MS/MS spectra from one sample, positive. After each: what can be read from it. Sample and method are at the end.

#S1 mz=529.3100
70.066:59[C4H8N+] 72.081:16[C4H10N+] 84.081:6[C5H10N+] 86.097:9[C5H12N+] 110.071:100[C5H8N3+] 112.087:14[C5H10N3+] 115.086:5[C5H11N2O+] 129.102:19[C6H13N2O+] 136.076:6[C8H10NO+] 138.066:4 175.119:25[C6H15N4O2+] 178.134:19[C10H16N3+] 179.205:4 185.092:17[C8H13N2O3+] 203.103:8[C8H15N2O4+] 223.156:36[C11H19N4O+] 251.150:22 256.127:5 300.156:21[C13H22N3O5+] 401.214:14[C16H29N6O6+] 466.507:4 529.309:40[C22H41N8O7+ precursor]
Assignment: C22H41N8O7+; most likely C22H40N8O7 as [M+H]+. No structure assigned. Likely class: Polypeptides. (p = 0.84). Eluted at 0.5 min.
Possible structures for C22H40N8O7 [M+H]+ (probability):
- N=C(N)NCCCC(NC(=O)C(CCC(=O)O)NC(=O)C1CCCN1)C(=O)NC(CCCCN)C(=O)O (in silico): 0.07
- N=C(N)NCCCC(N)C(=O)N1CCCC1C(=O)NC(CCC(=O)O)C(=O)NC(CCCCN)C(=O)O (in silico): 0.03
- N=C(N)NCCCC(NC(=O)C(CCC(=O)O)NC(=O)C1CCCN1C(=O)C(N)CCCCN)C(=O)O (in silico): 0.03
- not listed: 0.87

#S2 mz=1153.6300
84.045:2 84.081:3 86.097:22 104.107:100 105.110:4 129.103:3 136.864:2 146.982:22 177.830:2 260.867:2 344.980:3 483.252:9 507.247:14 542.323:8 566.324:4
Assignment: Low-mass fragments fit 104.107 C5H14NO+, 86.097 C5H12N+. Possible markers: 104.107 (choline). Eluted at 6.0 min.

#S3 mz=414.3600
60.046:4 73.050:4 85.029:100[C4H5O2+] 95.030:5 119.085:38[C9H11+] 153.989:6 245.008:5 357.989:5 414.356:37[C24H48NO4+ precursor]
Assignment: Tentative composition C24H48NO4+. This scan alone may not settle the call. (p = 0.63). Eluted at 6.7 min.

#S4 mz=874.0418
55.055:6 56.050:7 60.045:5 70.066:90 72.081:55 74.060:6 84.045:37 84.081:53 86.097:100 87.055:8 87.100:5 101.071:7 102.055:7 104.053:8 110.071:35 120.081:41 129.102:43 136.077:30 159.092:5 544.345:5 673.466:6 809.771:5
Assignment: Low-mass fragments fit 129.102 C6H13N2O+, 120.081 C8H10N+, 110.071 C5H8N3+, 102.055 C4H8NO2+, 101.071 C4H9N2O+, 87.055 C3H7N2O+, 86.097 C5H12N+, 84.081 C5H10N+, 84.045 C4H6NO+, 74.060 C3H8NO+, 72.081 C4H10N+, 70.066 C4H8N+, 56.050 C3H6N+, 55.055 C4H7+. Possible markers: 120.081 (phenylalanine immonium), 110.071 (histidine immonium), 86.097 (leucine or isoleucine immonium). Eluted at 4.2 min.

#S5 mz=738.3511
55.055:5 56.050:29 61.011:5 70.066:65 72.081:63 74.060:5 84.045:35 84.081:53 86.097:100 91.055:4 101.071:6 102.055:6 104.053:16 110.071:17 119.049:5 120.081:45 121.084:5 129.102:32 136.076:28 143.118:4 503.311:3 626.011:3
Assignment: Low-mass fragments fit 136.076 C8H10NO+, 129.102 C6H13N2O+, 120.081 C8H10N+, 110.071 C5H8N3+, 102.055 C4H8NO2+, 101.071 C4H9N2O+, 86.097 C5H12N+, 84.081 C5H10N+, 84.045 C4H6NO+, 72.081 C4H10N+, 70.066 C4H8N+, 56.050 C3H6N+, 55.055 C4H7+. Possible markers: 136.076 (tyrosine immonium), 120.081 (phenylalanine immonium), 110.071 (histidine immonium). Eluted at 5.2 min.

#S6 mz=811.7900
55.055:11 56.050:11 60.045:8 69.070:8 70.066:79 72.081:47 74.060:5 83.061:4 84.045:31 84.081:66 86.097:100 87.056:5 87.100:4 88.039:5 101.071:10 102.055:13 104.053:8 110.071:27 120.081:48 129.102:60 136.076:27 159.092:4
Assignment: Low-mass fragments fit 136.076 C8H10NO+, 129.102 C6H13N2O+, 120.081 C8H10N+, 110.071 C5H8N3+, 102.055 C4H8NO2+, 101.071 C4H9N2O+, 86.097 C5H12N+, 84.081 C5H10N+, 84.045 C4H6NO+, 72.081 C4H10N+, 70.066 C4H8N+, 69.070 C5H9+, 60.045 C2H6NO+, 56.050 C3H6N+, 55.055 C4H7+. Possible markers: 136.076 (tyrosine immonium), 120.081 (phenylalanine immonium), 110.071 (histidine immonium). Eluted at 4.4 min.

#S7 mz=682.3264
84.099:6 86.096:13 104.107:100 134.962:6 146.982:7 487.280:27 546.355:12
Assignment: Low-mass fragments fit 104.107 C5H14NO+, 86.096 C5H12N+. Possible markers: 104.107 (choline). Eluted at 6.8 min.

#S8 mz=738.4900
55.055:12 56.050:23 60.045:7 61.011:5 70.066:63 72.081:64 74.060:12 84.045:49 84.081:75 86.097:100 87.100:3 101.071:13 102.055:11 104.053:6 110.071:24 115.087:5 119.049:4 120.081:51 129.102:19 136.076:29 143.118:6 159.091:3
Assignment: Tentative formulas, best first: C39H68N3O10+, score 0.11. Low-mass fragments fit 143.118 C7H15N2O+, 136.076 C8H10NO+, 129.102 C6H13N2O+, 120.081 C8H10N+, 115.087 C5H11N2O+, 110.071 C5H8N3+, 102.055 C4H8NO2+, 101.071 C4H9N2O+, 86.097 C5H12N+, 84.081 C5H10N+, 84.045 C4H6NO+, 74.060 C3H8NO+, 72.081 C4H10N+, 70.066 C4H8N+, 60.045 C2H6NO+, 56.050 C3H6N+, 55.055 C4H7+. Possible markers: 136.076 (tyrosine immonium), 120.081 (phenylalanine immonium), 110.071 (histidine immonium). Eluted at 5.2 min.

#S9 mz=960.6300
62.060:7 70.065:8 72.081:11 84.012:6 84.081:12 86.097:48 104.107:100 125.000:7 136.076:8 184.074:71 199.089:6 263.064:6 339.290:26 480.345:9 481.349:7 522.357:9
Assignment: Low-mass fragments fit 136.076 C8H10NO+, 104.107 C5H14NO+, 86.097 C5H12N+, 84.081 C5H10N+, 72.081 C4H10N+, 70.065 C4H8N+, 62.060 C2H8NO+. Possible markers: 104.107 (choline). Eluted at 6.3 min.

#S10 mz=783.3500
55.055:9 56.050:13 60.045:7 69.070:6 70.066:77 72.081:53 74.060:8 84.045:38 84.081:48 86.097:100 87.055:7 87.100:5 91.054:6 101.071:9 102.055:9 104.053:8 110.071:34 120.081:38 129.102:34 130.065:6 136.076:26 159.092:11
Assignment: Low-mass fragments fit 159.092 C10H11N2+, 136.076 C8H10NO+, 130.065 C9H8N+, 129.102 C6H13N2O+, 120.081 C8H10N+, 110.071 C5H8N3+, 102.055 C4H8NO2+, 101.071 C4H9N2O+, 91.054 C7H7+, 87.055 C3H7N2O+, 86.097 C5H12N+, 84.081 C5H10N+, 84.045 C4H6NO+, 74.060 C3H8NO+, 72.081 C4H10N+, 70.066 C4H8N+, 69.070 C5H9+, 60.045 C2H6NO+, 56.050 C3H6N+, 55.055 C4H7+. Possible markers: 136.076 (tyrosine immonium), 120.081 (phenylalanine immonium), 110.071 (histidine immonium). Eluted at 4.8 min.

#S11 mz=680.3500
55.055:6[C4H7+] 56.050:8[C3H6N+] 60.045:6[C2H6NO+] 70.066:52[C4H8N+] 72.081:47[C4H10N+] 74.060:14[C3H8NO+] 84.045:36[C4H6NO+] 84.081:60[C5H10N+] 85.084:5 86.097:100[C5H12N+] 101.071:7[C4H9N2O+] 102.055:16[C4H8NO2+] 104.053:4 110.071:28[C5H8N3+] 120.081:37[C8H10N+] 126.078:4 129.102:46[C6H13N2O+] 136.076:25[C8H10NO+] 155.081:4 291.046:4 543.591:5 592.683:4
Assignment: Tentative composition C32H50N5O11+. Another ion of the same compound would help confirm this. (p = 0.81). Eluted at 4.1 min.

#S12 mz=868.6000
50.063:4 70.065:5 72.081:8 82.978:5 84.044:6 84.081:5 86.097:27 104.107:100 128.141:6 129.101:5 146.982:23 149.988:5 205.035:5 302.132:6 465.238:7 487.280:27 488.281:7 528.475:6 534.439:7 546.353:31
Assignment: Low-mass fragments fit 104.107 C5H14NO+, 86.097 C5H12N+, 84.044 C4H6NO+, 72.081 C4H10N+, 70.065 C4H8N+. Possible markers: 104.107 (choline), 86.097 (leucine or isoleucine immonium). Eluted at 6.8 min.

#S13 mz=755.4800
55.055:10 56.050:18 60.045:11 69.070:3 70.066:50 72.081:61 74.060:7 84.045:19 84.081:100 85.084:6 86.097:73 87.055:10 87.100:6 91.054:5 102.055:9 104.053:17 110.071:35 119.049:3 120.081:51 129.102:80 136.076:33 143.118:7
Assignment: Tentative formulas, best first: C38H67N4O11+, score 0.14. Low-mass fragments fit 143.118 C7H15N2O+, 136.076 C8H10NO+, 129.102 C6H13N2O+, 120.081 C8H10N+, 110.071 C5H8N3+, 102.055 C4H8NO2+, 91.054 C7H7+, 87.055 C3H7N2O+, 86.097 C5H12N+, 84.081 C5H10N+, 84.045 C4H6NO+, 74.060 C3H8NO+, 72.081 C4H10N+, 70.066 C4H8N+, 60.045 C2H6NO+, 56.050 C3H6N+, 55.055 C4H7+. Possible markers: 136.076 (tyrosine immonium), 120.081 (phenylalanine immonium), 110.071 (histidine immonium). Eluted at 4.4 min.

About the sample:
Species: Mus musculus
Mass spectrometer: Q Exactive
Study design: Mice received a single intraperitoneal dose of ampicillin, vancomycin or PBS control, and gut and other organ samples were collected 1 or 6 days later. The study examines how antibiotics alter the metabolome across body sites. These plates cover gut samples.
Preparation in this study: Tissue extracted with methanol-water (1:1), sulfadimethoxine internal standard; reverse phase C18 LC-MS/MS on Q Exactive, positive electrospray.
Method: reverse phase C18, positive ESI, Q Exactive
Extract: methanol-water (1:1)
Study: ABX 3D Mouse Plates 1-16
Keywords: 3DMouse
Accession: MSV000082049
